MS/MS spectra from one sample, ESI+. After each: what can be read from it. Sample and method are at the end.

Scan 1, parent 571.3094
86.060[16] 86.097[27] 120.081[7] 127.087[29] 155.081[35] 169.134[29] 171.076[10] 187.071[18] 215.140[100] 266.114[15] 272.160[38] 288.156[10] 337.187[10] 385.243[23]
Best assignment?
C25H43N6O9+; most likely C25H42N6O9 as [M+H]+. No structure assigned. (p = 0.83). Observed at 2.2 min.
Fragment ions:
  86.060 C4H8NO+
  86.097 C5H12N+
  120.081 C8H10N+
  169.134 C9H17N2O+
  171.076 C7H11N2O3+
  187.071 C7H11N2O4+
  215.140 C10H19N2O3+
  266.114 C12H16N3O4+
  272.160 C12H22N3O4+
  288.156 C12H22N3O5+
  385.243 C17H37O9+

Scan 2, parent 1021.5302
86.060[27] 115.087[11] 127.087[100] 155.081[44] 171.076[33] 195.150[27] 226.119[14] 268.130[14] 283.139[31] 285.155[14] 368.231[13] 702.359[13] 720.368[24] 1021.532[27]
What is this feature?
Low-mass fragments fit 171.076 C7H11N2O3+, 115.087 C5H11N2O+, 86.060 C4H8NO+. Observed at 2.5 min.

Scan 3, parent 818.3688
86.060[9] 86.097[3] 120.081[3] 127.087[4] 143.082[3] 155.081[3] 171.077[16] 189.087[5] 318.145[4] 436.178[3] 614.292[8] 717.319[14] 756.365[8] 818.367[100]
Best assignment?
Low-mass fragments fit 171.077 C7H11N2O3+, 143.082 C6H11N2O2+, 120.081 C8H10N+, 86.097 C5H12N+, 86.060 C4H8NO+. Observed at 2.1 min.

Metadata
Organism or sample type: Bacillus
Mass spectrometer: Q Exactive
Preparation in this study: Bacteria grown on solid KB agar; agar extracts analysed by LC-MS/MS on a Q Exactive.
Time: 24 h
Strain: FZB42
Study: Pseud Bac interaction
Keywords: Bacterial interactions
